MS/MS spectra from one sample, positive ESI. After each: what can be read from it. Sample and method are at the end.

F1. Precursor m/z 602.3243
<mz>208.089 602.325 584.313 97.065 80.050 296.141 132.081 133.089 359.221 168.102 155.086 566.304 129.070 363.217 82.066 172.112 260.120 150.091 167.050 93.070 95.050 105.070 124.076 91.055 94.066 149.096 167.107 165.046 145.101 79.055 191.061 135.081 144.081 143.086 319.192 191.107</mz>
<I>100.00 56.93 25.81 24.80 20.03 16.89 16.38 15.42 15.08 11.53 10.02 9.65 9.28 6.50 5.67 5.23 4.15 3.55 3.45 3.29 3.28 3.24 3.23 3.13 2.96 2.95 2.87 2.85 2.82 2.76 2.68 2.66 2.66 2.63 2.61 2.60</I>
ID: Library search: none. Formula candidates: C33H49NO7P+ (score 0.84, explains 100%). Top candidate: [M+H]+ of C33H48NO7P. Assuming C33H49NO7P+: fragment formulas: 584.313 C33H47NO6P+, 566.304 C33H45NO5P+, 296.141 C15H23NO3P+, 172.112 C12H14N+, 168.102 C9H14NO2+, 155.086 C12H11+, 132.081 C9H10N+, 129.070 C10H9+, 97.065 C6H9O+, 82.066 C5H8N+, 80.050 C5H6N+. Retention 9.9 min.

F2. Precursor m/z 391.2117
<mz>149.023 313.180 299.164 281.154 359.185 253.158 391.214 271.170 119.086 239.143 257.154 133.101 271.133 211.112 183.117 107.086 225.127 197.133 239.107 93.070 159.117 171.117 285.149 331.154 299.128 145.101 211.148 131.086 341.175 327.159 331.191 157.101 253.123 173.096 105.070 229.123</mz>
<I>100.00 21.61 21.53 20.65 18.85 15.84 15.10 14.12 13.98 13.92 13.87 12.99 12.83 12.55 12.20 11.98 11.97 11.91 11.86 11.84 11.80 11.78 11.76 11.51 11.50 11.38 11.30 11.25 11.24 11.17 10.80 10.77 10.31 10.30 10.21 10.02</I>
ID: Ion C22H31O6+, likely [M+H]+ of C22H30O6; structure open. Retention 9.9 min.
Peak formulas, by exact mass: 93.070 C7H9+; 105.070 C8H9+; 107.086 C8H11+; 119.086 C9H11+; 131.086 C10H11+; 133.101 C10H13+; 145.101 C11H13+; 149.023 C8H5O3+; 157.101 C12H13+; 159.117 C12H15+; 171.117 C13H15+; 173.096 C12H13O+; 183.117 C14H15+; 197.133 C15H17+; 211.112 C15H15O+; 225.127 C16H17O+; 229.123 C15H17O2+; 239.143 C17H19O+; 253.158 C18H21O+; 257.154 C17H21O2+; 271.133 C17H19O3+; 271.170 C18H23O2+; 281.154 C19H21O2+; 285.149 C18H21O3+; 299.164 C19H23O3+; 313.180 C20H25O3+; 327.159 C20H23O4+; 331.154 C19H23O5+; 331.191 C20H27O4+; 341.175 C21H25O4+; 359.185 C21H27O5+; 391.214 precursor

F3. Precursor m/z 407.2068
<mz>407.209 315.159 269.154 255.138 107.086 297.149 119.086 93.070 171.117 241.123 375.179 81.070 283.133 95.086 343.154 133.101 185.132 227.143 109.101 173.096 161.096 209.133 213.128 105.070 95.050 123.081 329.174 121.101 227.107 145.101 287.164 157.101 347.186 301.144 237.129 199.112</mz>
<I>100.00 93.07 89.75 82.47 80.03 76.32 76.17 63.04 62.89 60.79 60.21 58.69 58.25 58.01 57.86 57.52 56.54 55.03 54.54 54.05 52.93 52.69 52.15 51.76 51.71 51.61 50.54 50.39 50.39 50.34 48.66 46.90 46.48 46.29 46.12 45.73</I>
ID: Ion C22H31O7+, likely [M+H]+ of C22H30O7; structure open. Retention 9.9 min.
Peak formulas, by exact mass: 81.070 C6H9+; 93.070 C7H9+; 95.050 C6H7O+; 95.086 C7H11+; 105.070 C8H9+; 107.086 C8H11+; 109.101 C8H13+; 119.086 C9H11+; 121.101 C9H13+; 123.081 C8H11O+; 133.101 C10H13+; 145.101 C11H13+; 157.101 C12H13+; 161.096 C11H13O+; 171.117 C13H15+; 173.096 C12H13O+; 185.132 C14H17+; 199.112 C14H15O+; 209.133 C16H17+; 213.128 C15H17O+; 227.107 C15H15O2+; 227.143 C16H19O+; 241.123 C16H17O2+; 255.138 C17H19O2+; 269.154 C18H21O2+; 287.164 C18H23O3+; 297.149 C19H21O3+; 301.144 C18H21O4+; 315.159 C19H23O4+; 329.174 C20H25O4+; 343.154 C20H23O5+; 347.186 C20H27O5+; 407.209 precursor

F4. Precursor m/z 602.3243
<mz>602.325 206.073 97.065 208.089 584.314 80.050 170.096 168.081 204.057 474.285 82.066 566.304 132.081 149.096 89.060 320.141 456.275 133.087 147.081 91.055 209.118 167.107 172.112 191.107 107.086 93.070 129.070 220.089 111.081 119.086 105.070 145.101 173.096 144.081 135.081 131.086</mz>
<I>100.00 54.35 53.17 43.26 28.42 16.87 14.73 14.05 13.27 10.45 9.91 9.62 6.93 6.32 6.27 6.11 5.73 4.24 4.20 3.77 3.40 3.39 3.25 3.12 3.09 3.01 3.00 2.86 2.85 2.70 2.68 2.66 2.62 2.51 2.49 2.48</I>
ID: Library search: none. Formula candidates: C33H49NO7P+ (score 0.87, explains 97%). Top candidate: [M+H]+ of C33H48NO7P. Assuming C33H49NO7P+: main product ions: 584.314 C33H47NO6P+, 566.304 C33H45NO5P+, 320.141 C17H23NO3P+, 209.118 C12H17O3+, 191.107 C12H15O2+, 173.096 C12H13O+, 172.112 C12H14N+, 170.096 C12H12N+, 168.081 C12H10N+, 167.107 C10H15O2+, 149.096 C10H13O+, 147.081 C10H11O+, 145.101 C11H13+, 144.081 C10H10N+, 135.081 C9H11O+, 132.081 C9H10N+, 131.086 C10H11+, 129.070 C10H9+, 119.086 C9H11+, 111.081 C7H11O+, 107.086 C8H11+, 105.070 C8H9+, 97.065 C6H9O+, 93.070 C7H9+, 91.055 C7H7+, 82.066 C5H8N+, 80.050 C5H6N+. Losses from the precursor: H2O to 584.314, 2 H2O to 566.304. Retention 10.0 min.

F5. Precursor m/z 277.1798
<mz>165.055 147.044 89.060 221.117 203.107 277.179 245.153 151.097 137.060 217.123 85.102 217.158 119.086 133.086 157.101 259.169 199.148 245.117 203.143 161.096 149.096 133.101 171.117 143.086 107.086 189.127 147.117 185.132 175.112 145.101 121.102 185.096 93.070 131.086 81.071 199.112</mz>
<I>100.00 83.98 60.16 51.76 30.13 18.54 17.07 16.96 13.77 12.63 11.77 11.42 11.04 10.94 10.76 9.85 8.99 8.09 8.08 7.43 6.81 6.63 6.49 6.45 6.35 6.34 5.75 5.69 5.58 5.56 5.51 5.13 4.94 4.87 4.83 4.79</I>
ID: [M+H]+ of C17H24O3; a weak lead is 3,5-Di-tert-butyl-4-hydroxycinnamic acid, (E)-, CC(C)(C)c1cc(C=CC(=O)O)cc(C(C)(C)C)c1O or something close to it. Retention 10.0 min.
Peak formulas, by exact mass: 81.071 C6H9+; 85.102 C6H13+; 93.070 C7H9+; 107.086 C8H11+; 119.086 C9H11+; 121.102 C9H13+; 131.086 C10H11+; 133.101 C10H13+; 137.060 C8H9O2+; 143.086 C11H11+; 145.101 C11H13+; 147.044 C9H7O2+; 147.117 C11H15+; 149.096 C10H13O+; 157.101 C12H13+; 161.096 C11H13O+; 165.055 C9H9O3+; 171.117 C13H15+; 175.112 C12H15O+; 185.132 C14H17+; 189.127 C13H17O+; 199.112 C14H15O+; 199.148 C15H19+; 203.107 C13H15O2+; 203.143 C14H19O+; 217.123 C14H17O2+; 217.158 C15H21O+; 221.117 C13H17O3+; 245.153 C16H21O2+; 259.169 C17H23O2+; 277.179 precursor
Chance of each structure for C17H24O3 [M+H]+: 3,5-Di-tert-butyl-4-hydroxycinnamic acid, (E)-, CC(C)(C)c1cc(C=CC(=O)O)cc(C(C)(C)C)c1O (0.17); something else (0.83)

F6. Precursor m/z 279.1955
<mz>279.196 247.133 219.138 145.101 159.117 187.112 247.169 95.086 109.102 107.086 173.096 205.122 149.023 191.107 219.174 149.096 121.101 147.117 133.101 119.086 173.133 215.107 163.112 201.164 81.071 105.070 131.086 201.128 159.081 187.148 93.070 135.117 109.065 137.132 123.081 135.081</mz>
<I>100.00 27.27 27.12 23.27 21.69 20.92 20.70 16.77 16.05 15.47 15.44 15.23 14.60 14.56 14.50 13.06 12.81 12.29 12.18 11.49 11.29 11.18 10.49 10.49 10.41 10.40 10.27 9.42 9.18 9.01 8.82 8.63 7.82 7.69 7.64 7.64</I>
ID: Composition C17H27O3+; not identified further. Retention 10.0 min.
Peak formulas, by exact mass: 81.071 C6H9+; 93.070 C7H9+; 95.086 C7H11+; 105.070 C8H9+; 107.086 C8H11+; 109.065 C7H9O+; 109.102 C8H13+; 119.086 C9H11+; 121.101 C9H13+; 123.081 C8H11O+; 131.086 C10H11+; 133.101 C10H13+; 135.081 C9H11O+; 135.117 C10H15+; 137.132 C10H17+; 145.101 C11H13+; 147.117 C11H15+; 149.096 C10H13O+; 159.117 C12H15+; 163.112 C11H15O+; 173.133 C13H17+; 187.148 C14H19+; 191.107 C12H15O2+; 201.128 C14H17O+; 201.164 C15H21+; 205.122 C13H17O2+; 219.138 C14H19O2+; 247.169 C16H23O2+; 279.196 precursor

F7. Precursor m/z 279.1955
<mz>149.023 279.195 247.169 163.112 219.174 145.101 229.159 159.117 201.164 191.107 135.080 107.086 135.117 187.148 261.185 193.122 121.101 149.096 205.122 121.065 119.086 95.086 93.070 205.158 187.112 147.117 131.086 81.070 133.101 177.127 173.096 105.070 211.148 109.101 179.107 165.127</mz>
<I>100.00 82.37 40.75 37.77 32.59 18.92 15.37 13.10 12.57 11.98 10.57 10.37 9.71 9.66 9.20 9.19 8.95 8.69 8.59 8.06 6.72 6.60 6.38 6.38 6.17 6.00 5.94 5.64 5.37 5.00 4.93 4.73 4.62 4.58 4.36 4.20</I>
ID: Composition C17H27O3+; not identified further. Retention 10.1 min.
Peak formulas, by exact mass: 81.070 C6H9+; 93.070 C7H9+; 95.086 C7H11+; 105.070 C8H9+; 107.086 C8H11+; 109.101 C8H13+; 119.086 C9H11+; 121.065 C8H9O+; 121.101 C9H13+; 131.086 C10H11+; 133.101 C10H13+; 135.080 C9H11O+; 135.117 C10H15+; 145.101 C11H13+; 147.117 C11H15+; 149.096 C10H13O+; 159.117 C12H15+; 163.112 C11H15O+; 165.127 C11H17O+; 177.127 C12H17O+; 179.107 C11H15O2+; 187.148 C14H19+; 191.107 C12H15O2+; 193.122 C12H17O2+; 201.164 C15H21+; 205.122 C13H17O2+; 205.158 C14H21O+; 211.148 C16H19+; 219.174 C15H23O+; 229.159 C16H21O+; 247.169 C16H23O2+; 261.185 C17H25O2+; 279.195 precursor

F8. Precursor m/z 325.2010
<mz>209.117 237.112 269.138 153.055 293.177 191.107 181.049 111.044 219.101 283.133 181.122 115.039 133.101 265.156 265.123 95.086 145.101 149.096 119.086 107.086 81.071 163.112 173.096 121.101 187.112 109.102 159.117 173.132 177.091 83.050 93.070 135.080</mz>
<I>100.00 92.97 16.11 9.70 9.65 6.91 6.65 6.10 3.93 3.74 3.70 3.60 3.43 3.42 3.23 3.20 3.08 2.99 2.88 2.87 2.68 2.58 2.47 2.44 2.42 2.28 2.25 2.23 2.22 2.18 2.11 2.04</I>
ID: Ion C18H29O5+, likely [M+H]+ of C18H28O5; structure open. Retention 10.2 min.
Peak formulas, by exact mass: 111.044 C6H7O2+; 153.055 C8H9O3+; 181.049 C9H9O4+; 191.107 C12H15O2+; 209.117 C12H17O3+; 237.112 C13H17O4+; 269.138 C14H21O5+; 293.177 C17H25O4+

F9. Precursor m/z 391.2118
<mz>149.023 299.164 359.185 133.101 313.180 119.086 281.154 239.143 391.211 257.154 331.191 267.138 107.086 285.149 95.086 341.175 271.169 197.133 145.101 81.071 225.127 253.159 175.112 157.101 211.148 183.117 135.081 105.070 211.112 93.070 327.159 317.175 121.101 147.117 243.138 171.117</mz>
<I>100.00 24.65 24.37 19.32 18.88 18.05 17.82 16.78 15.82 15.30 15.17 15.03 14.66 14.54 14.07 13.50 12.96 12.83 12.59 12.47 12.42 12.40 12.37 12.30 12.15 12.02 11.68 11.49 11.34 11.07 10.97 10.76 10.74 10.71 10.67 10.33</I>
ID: Ion C22H31O6+, likely [M+H]+ of C22H30O6; structure open. Retention 10.2 min.
Peak formulas, by exact mass: 81.071 C6H9+; 93.070 C7H9+; 95.086 C7H11+; 105.070 C8H9+; 107.086 C8H11+; 119.086 C9H11+; 121.101 C9H13+; 133.101 C10H13+; 135.081 C9H11O+; 145.101 C11H13+; 147.117 C11H15+; 149.023 C8H5O3+; 157.101 C12H13+; 171.117 C13H15+; 175.112 C12H15O+; 183.117 C14H15+; 197.133 C15H17+; 211.112 C15H15O+; 211.148 C16H19+; 225.127 C16H17O+; 239.143 C17H19O+; 243.138 C16H19O2+; 253.159 C18H21O+; 257.154 C17H21O2+; 271.169 C18H23O2+; 281.154 C19H21O2+; 285.149 C18H21O3+; 299.164 C19H23O3+; 313.180 C20H25O3+; 317.175 C19H25O4+; 327.159 C20H23O4+; 331.191 C20H27O4+; 341.175 C21H25O4+; 359.185 C21H27O5+; 391.211 precursor

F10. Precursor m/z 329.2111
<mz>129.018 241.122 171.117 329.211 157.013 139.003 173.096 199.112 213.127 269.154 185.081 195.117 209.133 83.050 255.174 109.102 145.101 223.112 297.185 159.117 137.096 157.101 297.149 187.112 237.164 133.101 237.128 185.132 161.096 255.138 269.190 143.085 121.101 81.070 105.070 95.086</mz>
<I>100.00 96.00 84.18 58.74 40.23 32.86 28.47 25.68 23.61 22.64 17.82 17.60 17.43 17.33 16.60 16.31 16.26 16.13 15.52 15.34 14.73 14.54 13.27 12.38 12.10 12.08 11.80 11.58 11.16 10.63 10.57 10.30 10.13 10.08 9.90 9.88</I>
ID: Tentative composition C21H29O3+. Retention 10.2 min.
Peak formulas, by exact mass: 81.070 C6H9+; 83.050 C5H7O+; 95.086 C7H11+; 105.070 C8H9+; 109.102 C8H13+; 121.101 C9H13+; 133.101 C10H13+; 137.096 C9H13O+; 143.085 C11H11+; 145.101 C11H13+; 157.101 C12H13+; 159.117 C12H15+; 161.096 C11H13O+; 171.117 C13H15+; 173.096 C12H13O+; 185.132 C14H17+; 187.112 C13H15O+; 195.117 C15H15+; 199.112 C14H15O+; 209.133 C16H17+; 213.127 C15H17O+; 237.164 C18H21+; 241.122 C16H17O2+; 255.138 C17H19O2+; 255.174 C18H23O+; 269.154 C18H21O2+; 269.190 C19H25O+; 297.185 C20H25O2+; 329.211 precursor

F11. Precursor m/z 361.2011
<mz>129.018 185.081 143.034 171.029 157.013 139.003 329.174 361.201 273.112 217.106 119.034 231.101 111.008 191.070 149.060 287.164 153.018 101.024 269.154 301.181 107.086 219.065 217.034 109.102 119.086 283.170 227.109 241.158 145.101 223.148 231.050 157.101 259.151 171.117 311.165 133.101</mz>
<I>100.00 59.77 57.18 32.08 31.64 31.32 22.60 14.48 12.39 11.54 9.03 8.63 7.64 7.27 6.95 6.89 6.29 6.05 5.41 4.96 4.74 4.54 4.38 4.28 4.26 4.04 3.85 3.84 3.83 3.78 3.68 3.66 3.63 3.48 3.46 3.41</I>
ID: Tentative composition C21H29O5+. Retention 10.2 min.
Peak formulas, by exact mass: 101.024 C4H5O3+; 107.086 C8H11+; 109.102 C8H13+; 111.008 C5H3O3+; 119.034 C4H7O4+; 119.086 C9H11+; 129.018 C5H5O4+; 143.034 C6H7O4+; 149.060 C9H9O2+; 153.018 C7H5O4+; 157.013 C6H5O5+; 171.029 C7H7O5+; 185.081 C9H13O4+; 191.070 C11H11O3+; 219.065 C12H11O4+; 231.101 C14H15O3+; 269.154 C18H21O2+; 273.112 C16H17O4+; 283.170 C19H23O2+; 287.164 C18H23O3+; 301.181 C19H25O3+; 329.174 C20H25O4+; 361.201 precursor

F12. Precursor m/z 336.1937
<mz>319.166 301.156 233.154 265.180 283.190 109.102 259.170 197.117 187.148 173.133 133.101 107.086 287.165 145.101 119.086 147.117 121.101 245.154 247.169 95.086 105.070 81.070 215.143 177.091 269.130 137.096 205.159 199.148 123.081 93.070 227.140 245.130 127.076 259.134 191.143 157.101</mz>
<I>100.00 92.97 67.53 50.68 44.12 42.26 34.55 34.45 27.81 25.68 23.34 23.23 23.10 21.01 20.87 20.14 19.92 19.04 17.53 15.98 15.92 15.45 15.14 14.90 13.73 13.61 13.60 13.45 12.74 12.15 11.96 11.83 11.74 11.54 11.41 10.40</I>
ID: Reads as calcium adduct ion (CaC13H32N2O5+). Retention 10.3 min.

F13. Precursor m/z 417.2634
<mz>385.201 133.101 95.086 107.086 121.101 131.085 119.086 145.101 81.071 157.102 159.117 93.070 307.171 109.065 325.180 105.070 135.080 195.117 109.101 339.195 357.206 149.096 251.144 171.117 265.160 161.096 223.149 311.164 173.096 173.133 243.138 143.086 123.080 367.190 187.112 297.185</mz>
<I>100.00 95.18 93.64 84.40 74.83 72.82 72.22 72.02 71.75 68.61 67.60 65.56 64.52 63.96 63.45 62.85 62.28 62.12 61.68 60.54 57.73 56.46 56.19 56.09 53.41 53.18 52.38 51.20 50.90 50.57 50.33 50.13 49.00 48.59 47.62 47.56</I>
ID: Composition C25H37O5+; not identified further. Retention 10.3 min.
Peak formulas, by exact mass: 81.071 C6H9+; 93.070 C7H9+; 95.086 C7H11+; 105.070 C8H9+; 107.086 C8H11+; 109.065 C7H9O+; 109.101 C8H13+; 119.086 C9H11+; 121.101 C9H13+; 123.080 C8H11O+; 131.085 C10H11+; 133.101 C10H13+; 135.080 C9H11O+; 143.086 C11H11+; 145.101 C11H13+; 149.096 C10H13O+; 157.102 C12H13+; 159.117 C12H15+; 161.096 C11H13O+; 171.117 C13H15+; 173.096 C12H13O+; 173.133 C13H17+; 187.112 C13H15O+; 195.117 C15H15+; 223.149 C17H19+; 243.138 C16H19O2+; 297.185 C20H25O2+; 357.206 C22H29O4+

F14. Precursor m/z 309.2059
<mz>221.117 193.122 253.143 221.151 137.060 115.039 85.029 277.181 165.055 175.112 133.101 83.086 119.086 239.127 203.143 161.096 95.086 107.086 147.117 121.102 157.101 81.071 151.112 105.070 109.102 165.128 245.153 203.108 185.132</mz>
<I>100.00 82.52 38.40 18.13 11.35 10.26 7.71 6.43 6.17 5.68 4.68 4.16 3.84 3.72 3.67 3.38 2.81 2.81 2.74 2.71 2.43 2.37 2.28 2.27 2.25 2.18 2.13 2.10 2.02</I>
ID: Ion C18H29O4+, likely [M+H]+ of C18H28O4; structure open. Retention 10.5 min.
Peak formulas, by exact mass: 83.086 C6H11+; 85.029 C4H5O2+; 115.039 C5H7O3+; 133.101 C10H13+; 137.060 C8H9O2+; 165.055 C9H9O3+; 175.112 C12H15O+; 193.122 C12H17O2+; 221.117 C13H17O3+; 253.143 C14H21O4+; 277.181 C17H25O3+

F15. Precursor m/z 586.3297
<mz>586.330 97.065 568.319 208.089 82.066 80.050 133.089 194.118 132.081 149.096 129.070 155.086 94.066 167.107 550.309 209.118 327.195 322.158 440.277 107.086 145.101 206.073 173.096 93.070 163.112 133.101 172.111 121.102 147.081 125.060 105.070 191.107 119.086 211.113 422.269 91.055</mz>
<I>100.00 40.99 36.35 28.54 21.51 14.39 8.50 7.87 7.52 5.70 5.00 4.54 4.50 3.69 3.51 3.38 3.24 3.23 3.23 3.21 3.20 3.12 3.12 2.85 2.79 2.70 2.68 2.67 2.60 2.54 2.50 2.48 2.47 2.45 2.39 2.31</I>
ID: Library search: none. Formula candidates: C35H44N3O5+ (score 0.09, explains 97%). By mass alone: 155.086 C12H11+, 145.101 C11H13+, 133.101 C10H13+, 132.081 C9H10N+, 129.070 C10H9+, 121.102 C9H13+, 119.086 C9H11+, 107.086 C8H11+, 105.070 C8H9+, 97.065 C6H9O+, 94.066 C6H8N+, 93.070 C7H9+, 91.055 C7H7+, 82.066 C5H8N+, 80.050 C5H6N+. Retention 10.6 min.

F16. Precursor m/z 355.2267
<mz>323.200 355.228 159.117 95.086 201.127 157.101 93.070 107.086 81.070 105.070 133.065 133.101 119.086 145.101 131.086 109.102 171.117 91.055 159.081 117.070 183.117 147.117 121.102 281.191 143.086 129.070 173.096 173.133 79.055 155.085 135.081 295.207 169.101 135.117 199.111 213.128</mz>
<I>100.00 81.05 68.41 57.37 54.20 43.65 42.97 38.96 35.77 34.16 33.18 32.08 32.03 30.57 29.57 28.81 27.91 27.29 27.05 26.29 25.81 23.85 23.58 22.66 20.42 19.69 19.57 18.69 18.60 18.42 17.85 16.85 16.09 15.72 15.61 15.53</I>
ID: Composition C23H31O3+; not identified further. Retention 10.8 min.
Peak formulas, by exact mass: 79.055 C6H7+; 81.070 C6H9+; 91.055 C7H7+; 93.070 C7H9+; 95.086 C7H11+; 105.070 C8H9+; 107.086 C8H11+; 109.102 C8H13+; 117.070 C9H9+; 119.086 C9H11+; 121.102 C9H13+; 129.070 C10H9+; 131.086 C10H11+; 133.065 C9H9O+; 133.101 C10H13+; 135.081 C9H11O+; 135.117 C10H15+; 143.086 C11H11+; 145.101 C11H13+; 147.117 C11H15+; 155.085 C12H11+; 157.101 C12H13+; 159.081 C11H11O+; 159.117 C12H15+; 169.101 C13H13+; 171.117 C13H15+; 173.096 C12H13O+; 173.133 C13H17+; 183.117 C14H15+; 201.127 C14H17O+; 213.128 C15H17O+; 281.191 C20H25O+; 295.207 C21H27O+; 355.228 precursor

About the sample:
Source given for the study: environmental samples
Acquired on: Q Exactive
Preparation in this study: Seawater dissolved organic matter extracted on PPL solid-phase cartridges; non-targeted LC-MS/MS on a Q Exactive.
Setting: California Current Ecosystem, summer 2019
Extract: PPL solid-phase extraction
Material: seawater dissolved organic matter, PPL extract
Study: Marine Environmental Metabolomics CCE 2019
